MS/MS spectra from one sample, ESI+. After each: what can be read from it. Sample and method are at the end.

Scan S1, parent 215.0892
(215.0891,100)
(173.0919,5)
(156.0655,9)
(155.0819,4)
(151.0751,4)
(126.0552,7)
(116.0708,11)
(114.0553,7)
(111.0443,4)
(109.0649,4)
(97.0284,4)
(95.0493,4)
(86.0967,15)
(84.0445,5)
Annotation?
By mass alone: 173.0919 C7H13N2O3+, 156.0655 C7H10NO3+, 155.0819 C7H11N2O2+, 84.0445 C4H6NO+. RT 71 s.

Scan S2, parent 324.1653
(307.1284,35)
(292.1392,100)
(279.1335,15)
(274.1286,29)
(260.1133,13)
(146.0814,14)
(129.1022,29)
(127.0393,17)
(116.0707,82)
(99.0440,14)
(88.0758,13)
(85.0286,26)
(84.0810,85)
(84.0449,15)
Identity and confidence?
Ion formula probably C13H26NO8+. RT 90 s.
Peak formulas, by exact mass: 84.0449: C4H6NO+; 84.0810: C5H10N+; 85.0286: C4H5O2+; 88.0758: C4H10NO+; 99.0440: C5H7O2+; 116.0707: C5H10NO2+; 127.0393: C6H7O3+; 146.0814: C6H12NO3+; 260.1133: C11H18NO6+; 274.1286: C12H20NO6+; 292.1392: C12H22NO7+

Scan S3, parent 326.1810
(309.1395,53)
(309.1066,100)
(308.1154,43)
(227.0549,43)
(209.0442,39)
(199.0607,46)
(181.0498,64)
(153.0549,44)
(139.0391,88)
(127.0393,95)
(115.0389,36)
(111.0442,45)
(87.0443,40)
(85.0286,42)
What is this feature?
Ion formula probably C13H28NO8+. The call may need more than this one scan. RT 94 s.
Peak formulas, by exact mass: 85.0286: C4H5O2+; 87.0443: C4H7O2+; 111.0442: C6H7O2+; 115.0389: C5H7O3+; 127.0393: C6H7O3+; 139.0391: C7H7O3+; 153.0549: C8H9O3+
Structure candidates for C13H27NO8 [M+H]+, most likely first: NC(=O)OCCOCCOCCOCCOCCOCCO, p=0.35; something else, p=0.65

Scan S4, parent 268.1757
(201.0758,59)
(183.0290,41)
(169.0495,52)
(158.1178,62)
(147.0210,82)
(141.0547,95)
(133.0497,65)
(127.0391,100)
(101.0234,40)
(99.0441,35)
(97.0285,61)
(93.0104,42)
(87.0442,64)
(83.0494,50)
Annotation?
Ion formula probably C11H26NO6+. RT 96 s.
Peak formulas, by exact mass: 83.0494: C5H7O+; 87.0442: C4H7O2+; 97.0285: C5H5O2+; 99.0441: C5H7O2+; 101.0234: C4H5O3+; 127.0391: C6H7O3+; 133.0497: C5H9O4+; 141.0547: C7H9O3+; 158.1178: C8H16NO2+

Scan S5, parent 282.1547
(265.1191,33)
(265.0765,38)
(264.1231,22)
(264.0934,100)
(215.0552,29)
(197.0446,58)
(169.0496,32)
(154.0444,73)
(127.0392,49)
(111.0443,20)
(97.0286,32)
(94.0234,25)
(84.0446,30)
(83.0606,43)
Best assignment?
Ion formula probably C11H24NO7+. This scan alone may not settle the call. RT 104 s.

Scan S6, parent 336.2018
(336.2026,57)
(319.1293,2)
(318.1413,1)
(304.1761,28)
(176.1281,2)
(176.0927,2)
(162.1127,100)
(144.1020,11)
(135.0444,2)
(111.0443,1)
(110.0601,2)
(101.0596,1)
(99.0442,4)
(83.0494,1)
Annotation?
Likely formula C15H29NO7 ([M+H]+, ion C15H30NO7+). RT 111 s.
Peak formulas, by exact mass: 99.0442: C5H7O2+; 144.1020: C7H14NO2+; 162.1127: C7H16NO3+; 304.1761: C14H26NO6+; 336.2026: C15H30NO7+ precursor

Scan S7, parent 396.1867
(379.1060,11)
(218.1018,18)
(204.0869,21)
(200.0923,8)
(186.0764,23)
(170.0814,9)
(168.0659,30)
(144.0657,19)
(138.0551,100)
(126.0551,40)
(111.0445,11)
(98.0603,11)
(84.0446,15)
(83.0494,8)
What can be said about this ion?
Tentatively COC1OC(C)C(OC2OC(CO)C(O)C(OC)C2NC(C)=O)C(O)C1O or a related isomer (C16H29NO10, [M+H]+). Likely class: Organooxygen compounds. RT 111 s.
Peak formulas, by exact mass: 83.0494: C5H7O+; 84.0446: C4H6NO+; 98.0603: C5H8NO+; 111.0445: C6H7O2+; 126.0551: C6H8NO2+; 138.0551: C7H8NO2+; 144.0657: C6H10NO3+; 168.0659: C8H10NO3+; 170.0814: C8H12NO3+; 186.0764: C8H12NO4+; 200.0923: C9H14NO4+; 204.0869: C8H14NO5+; 218.1018: C9H16NO5+

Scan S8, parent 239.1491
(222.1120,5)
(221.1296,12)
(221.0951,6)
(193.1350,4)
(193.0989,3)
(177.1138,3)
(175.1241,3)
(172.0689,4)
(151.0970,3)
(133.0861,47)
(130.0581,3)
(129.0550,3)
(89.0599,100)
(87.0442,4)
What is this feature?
Candidate ion formulas, none certain: C10H23O6+ (score 0.78, explains 50%). If right, neutral C10H22O6, [M+H]+. Assuming C10H23O6+: assigned ions: 133.0861 C6H13O3+, 89.0599 C4H9O2+, 87.0442 C4H7O2+. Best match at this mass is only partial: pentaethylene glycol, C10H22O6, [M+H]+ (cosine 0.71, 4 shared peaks). RT 119 s.

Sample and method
Source given for the study: Ocean Environmental Samples
Mass spectrometer: Q Exactive
Method: Q Exactive
Setting: ocean, CCE P2107 cruise
Study: 220420 CCEP2107JA EnvMetabOrbi
Keywords: Ocean
Accession: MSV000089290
